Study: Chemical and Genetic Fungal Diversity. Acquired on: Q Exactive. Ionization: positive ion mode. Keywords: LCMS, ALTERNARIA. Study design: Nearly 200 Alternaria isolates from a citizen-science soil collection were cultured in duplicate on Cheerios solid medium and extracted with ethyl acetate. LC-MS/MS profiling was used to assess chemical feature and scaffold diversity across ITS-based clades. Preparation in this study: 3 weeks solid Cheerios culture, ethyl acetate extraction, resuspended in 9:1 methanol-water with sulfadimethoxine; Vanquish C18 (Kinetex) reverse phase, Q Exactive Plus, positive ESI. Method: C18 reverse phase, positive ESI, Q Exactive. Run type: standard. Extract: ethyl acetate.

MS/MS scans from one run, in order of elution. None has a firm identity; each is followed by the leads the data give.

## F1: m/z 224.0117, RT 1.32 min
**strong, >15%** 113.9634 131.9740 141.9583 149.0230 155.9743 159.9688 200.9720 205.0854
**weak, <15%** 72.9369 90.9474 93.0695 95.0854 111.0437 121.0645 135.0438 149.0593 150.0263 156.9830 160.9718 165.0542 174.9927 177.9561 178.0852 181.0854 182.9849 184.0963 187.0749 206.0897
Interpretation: Likely iron adduct ion: FeC7H10N3O2+. Estimated probability 0.88.

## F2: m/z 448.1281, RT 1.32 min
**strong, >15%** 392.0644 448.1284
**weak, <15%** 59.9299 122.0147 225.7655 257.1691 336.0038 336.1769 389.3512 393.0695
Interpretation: Tentative formulas, best first: C18H28NO8P2+ (score 0.12, explains 58%).

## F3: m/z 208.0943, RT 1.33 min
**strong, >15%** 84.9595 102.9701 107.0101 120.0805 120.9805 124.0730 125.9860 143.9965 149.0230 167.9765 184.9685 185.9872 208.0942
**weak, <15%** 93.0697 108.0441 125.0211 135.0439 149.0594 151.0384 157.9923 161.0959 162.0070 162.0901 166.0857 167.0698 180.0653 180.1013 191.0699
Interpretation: Ion formula probably C9H15NNaO3+. The call may need more than this one scan. Some main peaks are unassigned, so the spectrum may be mixed.

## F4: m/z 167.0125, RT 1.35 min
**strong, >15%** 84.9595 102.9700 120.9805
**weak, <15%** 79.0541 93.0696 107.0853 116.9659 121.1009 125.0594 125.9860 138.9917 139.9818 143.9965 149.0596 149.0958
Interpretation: Reads as inorganic or metal-containing ion. Estimated probability 0.80.

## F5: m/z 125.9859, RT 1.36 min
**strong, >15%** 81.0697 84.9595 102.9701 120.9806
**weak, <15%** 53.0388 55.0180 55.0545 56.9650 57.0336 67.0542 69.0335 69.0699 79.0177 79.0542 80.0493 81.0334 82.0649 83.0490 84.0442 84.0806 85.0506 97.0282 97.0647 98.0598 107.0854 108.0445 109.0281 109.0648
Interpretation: Fragments with one fitting formula: 79.0177 C5H3O+.

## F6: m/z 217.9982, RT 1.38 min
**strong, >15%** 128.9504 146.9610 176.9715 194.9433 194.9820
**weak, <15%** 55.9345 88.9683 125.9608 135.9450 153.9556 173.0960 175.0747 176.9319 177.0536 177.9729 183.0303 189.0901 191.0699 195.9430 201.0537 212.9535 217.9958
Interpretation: Reads as inorganic or metal-containing ion. Estimated probability 0.80.

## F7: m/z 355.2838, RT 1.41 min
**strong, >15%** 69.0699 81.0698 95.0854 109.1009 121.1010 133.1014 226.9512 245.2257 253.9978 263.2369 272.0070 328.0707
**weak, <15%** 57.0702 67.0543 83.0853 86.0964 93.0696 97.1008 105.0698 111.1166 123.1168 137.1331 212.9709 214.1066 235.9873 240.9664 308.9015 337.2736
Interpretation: The ion is C21H39O4+. Estimated probability 0.99.
Peak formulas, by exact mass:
- 57.0702 C4H9+
- 67.0543 C5H7+
- 69.0699 C5H9+
- 81.0698 C6H9+
- 83.0853 C6H11+
- 93.0696 C7H9+
- 95.0854 C7H11+
- 97.1008 C7H13+
- 105.0698 C8H9+
- 109.1009 C8H13+
- 111.1166 C8H15+
- 121.1010 C9H13+
- 123.1168 C9H15+
- 133.1014 C10H13+
- 137.1331 C10H17+
- 245.2257 C18H29+ loss of C3H10O4
- 263.2369 C18H31O+ loss of C3H8O3
- 337.2736 C21H37O3+ loss of H2O

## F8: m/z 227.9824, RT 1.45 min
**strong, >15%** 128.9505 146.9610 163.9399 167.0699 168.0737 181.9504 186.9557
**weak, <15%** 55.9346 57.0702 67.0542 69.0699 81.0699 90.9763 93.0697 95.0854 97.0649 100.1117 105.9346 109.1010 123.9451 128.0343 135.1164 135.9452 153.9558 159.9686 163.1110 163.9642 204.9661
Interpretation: Likely iron adduct ion: FeC6H8N2O4+. Estimated probability 0.87.

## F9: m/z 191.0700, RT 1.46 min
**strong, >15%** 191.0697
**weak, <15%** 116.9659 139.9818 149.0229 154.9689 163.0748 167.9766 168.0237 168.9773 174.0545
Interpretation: Ion formula probably C11H11O3+. This scan alone may not settle the call.

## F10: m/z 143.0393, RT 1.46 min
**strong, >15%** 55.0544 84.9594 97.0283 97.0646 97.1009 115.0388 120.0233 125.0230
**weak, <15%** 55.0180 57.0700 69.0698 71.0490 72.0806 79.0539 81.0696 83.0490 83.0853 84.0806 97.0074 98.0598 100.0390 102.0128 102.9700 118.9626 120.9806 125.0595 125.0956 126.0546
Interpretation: Fragments with one fitting formula: 98.0598 C5H8NO+, 97.0646 C6H9O+, 83.0490 C5H7O+, 81.0696 C6H9+, 79.0539 C6H7+, 71.0490 C4H7O+, 69.0698 C5H9+.

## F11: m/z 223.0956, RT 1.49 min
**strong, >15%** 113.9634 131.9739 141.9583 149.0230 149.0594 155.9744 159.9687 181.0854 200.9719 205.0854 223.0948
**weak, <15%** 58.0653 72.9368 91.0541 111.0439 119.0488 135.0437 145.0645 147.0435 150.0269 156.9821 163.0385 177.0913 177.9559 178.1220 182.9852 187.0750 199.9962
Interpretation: Ion C12H15O4+, likely [M+H]+ of C12H14O4; structure open. Some main peaks are unassigned, so the spectrum may be mixed.

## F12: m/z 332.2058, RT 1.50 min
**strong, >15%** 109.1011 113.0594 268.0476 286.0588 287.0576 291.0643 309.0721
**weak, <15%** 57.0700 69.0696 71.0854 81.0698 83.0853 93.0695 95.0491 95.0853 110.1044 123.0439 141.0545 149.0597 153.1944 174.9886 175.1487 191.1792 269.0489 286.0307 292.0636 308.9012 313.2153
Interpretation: Ion formula probably C16H30NO6+. This scan alone may not settle the call. Some main peaks are unassigned, so the spectrum may be mixed.

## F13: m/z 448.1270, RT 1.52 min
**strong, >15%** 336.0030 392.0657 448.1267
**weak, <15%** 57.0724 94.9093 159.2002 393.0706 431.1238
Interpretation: Mass differences fit C4H8 to 392.0657. Tentative formulas, best first: C22H27ClN3OS2+ (score 0.64, explains 74%). The first would be C22H26ClN3OS2 as [M+H]+. Assuming C22H27ClN3OS2+: main product ions: 392.0657 C18H19ClN3OS2+, 336.0030 C14H11ClN3OS2+.

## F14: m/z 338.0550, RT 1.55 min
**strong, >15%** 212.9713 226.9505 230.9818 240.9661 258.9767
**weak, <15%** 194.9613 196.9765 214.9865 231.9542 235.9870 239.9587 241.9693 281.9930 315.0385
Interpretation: Reads as inorganic or metal-containing ion. Estimated probability 0.80.

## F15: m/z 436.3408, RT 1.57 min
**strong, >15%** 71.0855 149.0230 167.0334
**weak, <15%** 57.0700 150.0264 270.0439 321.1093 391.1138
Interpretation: Ion C26H46NO4+, likely [M+NH4]+ of C26H42O4; structure open. Class: Benzene and substituted derivatives. Estimated probability 0.92.
Ranked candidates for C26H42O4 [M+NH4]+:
- Dinonyl phthalate, CCCCCCCCCOC(=O)c1ccccc1C(=O)OCCCCCCCCC: 0.11
- Octyl decyl phthalate, CCCCCCCCCCOC(=O)c1ccccc1C(=O)OCCCCCCCC: 0.05
- 1-O-heptyl 2-O-undecyl benzene-1,2-dicarboxylate, CCCCCCCCCCCOC(=O)c1ccccc1C(=O)OCCCCCCC: 0.04
- bis(2-ethylheptyl) benzene-1,2-dicarboxylate, CCCCCC(CC)COC(=O)c1ccccc1C(=O)OCC(CC)CCCCC: 0.03
- none of these: 0.77
Peak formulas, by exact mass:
- 57.0700 C4H9+
- 71.0855 C5H11+
- 149.0230 C8H5O3+
- 167.0334 C8H7O4+

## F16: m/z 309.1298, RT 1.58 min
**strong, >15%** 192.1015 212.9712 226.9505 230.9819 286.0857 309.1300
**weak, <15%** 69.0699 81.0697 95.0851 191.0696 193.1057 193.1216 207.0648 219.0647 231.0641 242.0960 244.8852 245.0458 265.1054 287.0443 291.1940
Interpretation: Ion formula probably C14H22NaO6+. Another ion of the same compound would help confirm this. Some main peaks are unassigned, so the spectrum may be mixed.

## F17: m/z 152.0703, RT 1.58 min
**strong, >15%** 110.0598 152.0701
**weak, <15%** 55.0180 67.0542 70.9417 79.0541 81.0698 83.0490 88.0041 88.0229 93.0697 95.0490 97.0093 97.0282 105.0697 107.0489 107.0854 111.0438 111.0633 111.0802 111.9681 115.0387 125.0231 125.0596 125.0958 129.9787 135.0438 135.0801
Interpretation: Ion C8H10NO2+, likely [M+H]+ of C8H9NO2; structure open. Estimated probability 0.75.
Ranked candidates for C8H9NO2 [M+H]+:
- Acetaminophen, CC(=O)Nc1ccc(O)cc1: 0.15
- 2-Acetamidophenol, CC(=O)Nc1ccccc1O: 0.06
- 3-Acetamidophenol, CC(=O)Nc1cccc(O)c1: 0.04
- none of these: 0.75
Peak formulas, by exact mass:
- 55.0180 C3H3O+ loss of C5H7NO
- 67.0542 C5H7+ loss of C3H3NO2
- 79.0541 C6H7+ loss of C2H3NO2
- 81.0698 C6H9+ loss of C2HNO2
- 83.0490 C5H7O+ loss of C3H3NO
- 93.0697 C7H9+ loss of CHNO2
- 95.0490 C6H7O+ loss of C2H3NO
- 97.0282 C5H5O2+ loss of C3H5N
- 107.0489 C7H7O+ loss of CH3NO
- 110.0598 C6H8NO+ loss of C2H2O
- 111.0438 C6H7O2+ loss of C2H3N
- 125.0596 C7H9O2+ loss of HCN
- 135.0438 C8H7O2+ loss of NH3
- 152.0701 C8H10NO2+ (precursor)

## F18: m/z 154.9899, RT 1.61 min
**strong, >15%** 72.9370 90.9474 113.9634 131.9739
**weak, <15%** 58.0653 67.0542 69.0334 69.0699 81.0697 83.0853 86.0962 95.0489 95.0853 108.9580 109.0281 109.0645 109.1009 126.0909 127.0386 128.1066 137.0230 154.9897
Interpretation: Reads as inorganic or metal-containing ion. Estimated probability 0.80.

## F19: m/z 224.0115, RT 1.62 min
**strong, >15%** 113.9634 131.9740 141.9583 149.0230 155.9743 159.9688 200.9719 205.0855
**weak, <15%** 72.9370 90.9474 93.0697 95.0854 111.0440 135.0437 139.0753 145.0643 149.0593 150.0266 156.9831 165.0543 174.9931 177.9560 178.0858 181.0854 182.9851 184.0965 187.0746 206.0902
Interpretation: Likely iron adduct ion: FeC7H10N3O2+. Estimated probability 0.88.
